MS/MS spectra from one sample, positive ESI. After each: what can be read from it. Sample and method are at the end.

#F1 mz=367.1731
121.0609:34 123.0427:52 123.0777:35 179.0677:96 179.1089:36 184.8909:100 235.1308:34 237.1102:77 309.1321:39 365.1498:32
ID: Best ion formula, uncertain: C17H28NaO7+. The call may need more than this one scan. Eluted at 12.1 min.
Peaks:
- m/z 123.0777 C6H12NaO+
- m/z 179.0677 C8H12NaO3+
- m/z 235.1308 C12H20NaO3+
- m/z 237.1102 C11H18NaO4+

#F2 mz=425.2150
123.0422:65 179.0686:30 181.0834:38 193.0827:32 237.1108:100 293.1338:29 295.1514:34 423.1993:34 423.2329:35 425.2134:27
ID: Likely formula C20H34O8 ([M+Na]+, ion C20H34NaO8+). Eluted at 10.9 min.
Peaks:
- m/z 179.0686 C8H12NaO3+
- m/z 181.0834 C8H14NaO3+
- m/z 193.0827 C9H14NaO3+
- m/z 295.1514 C14H24NaO5+
- m/z 425.2134 precursor

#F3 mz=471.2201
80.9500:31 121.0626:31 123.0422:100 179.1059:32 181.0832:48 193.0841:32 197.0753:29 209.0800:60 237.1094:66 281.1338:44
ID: No confident match or formula. Eluted at 10.2 min.

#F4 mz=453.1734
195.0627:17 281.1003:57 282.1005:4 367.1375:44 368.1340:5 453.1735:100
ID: Tentatively CC1CC(=O)OC(C)CC(=O)OC(C)CC(=O)OC(C)CC(=O)OC(C)CC(=O)O1 (C20H30O10, [M+Na]+). Class: Carboxylic acids and derivatives. Eluted at 5.7 min.
Peaks:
- m/z 195.0627 C8H12NaO4+
- m/z 453.1735 precursor
Structure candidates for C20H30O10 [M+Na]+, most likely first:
- CC1CC(=O)OC(C)CC(=O)OC(C)CC(=O)OC(C)CC(=O)OC(C)CC(=O)O1: 0.51
- CCC1OC(=O)C(CC)OC(=O)C(CC)OC(=O)C(CC)OC(=O)C(CC)OC1=O: 0.04
- other: 0.45

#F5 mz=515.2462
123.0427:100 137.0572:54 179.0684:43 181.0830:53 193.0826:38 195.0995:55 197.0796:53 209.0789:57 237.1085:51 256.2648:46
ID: Best ion formula, uncertain: C21H35N6O9+. The call may need more than this one scan. Eluted at 10.2 min.
Peaks:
- m/z 179.0684 C6H7N6O+

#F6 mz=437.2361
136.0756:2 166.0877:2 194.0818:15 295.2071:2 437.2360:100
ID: Composition C18H38NaO10+; not identified further. This ion alone may not settle the call. Eluted at 3.0 min.

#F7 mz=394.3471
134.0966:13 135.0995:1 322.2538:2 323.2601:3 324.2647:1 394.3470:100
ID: [M+H]+ of C28H43N, probably DODPA, CC(C)(C)CC(C)(C)c1ccc(Nc2ccc(C(C)(C)CC(C)(C)C)cc2)cc1. Class: Benzene and substituted derivatives. Eluted at 9.9 min.
Peaks:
- m/z 134.0966 C9H12N+
- m/z 322.2538 C23H32N+ (*C(C)(C)c1ccc(Nc2ccc(C(C)(C)CC(C)(C)C)cc2)cc1)
- m/z 394.3470 precursor
Structure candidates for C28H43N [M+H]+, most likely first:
- DODPA, CC(C)(C)CC(C)(C)c1ccc(Nc2ccc(C(C)(C)CC(C)(C)C)cc2)cc1: 0.71
- CCCCCC(C)(C)c1ccc(Nc2ccc(C(C)(C)CCCCC)cc2)cc1: 0.12
- CCC(C)(C)C(C)(C)c1ccc(Nc2ccc(C(C)(C)C(C)(C)CC)cc2)cc1: 0.04
- other: 0.13

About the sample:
Source given for the study: fish gut microbiome
Instrument: maXis
Sample: method: maXis LC-MS/MS; material: gut microbiome culture with seaweed
Project: Seaweed Digestion Cultures
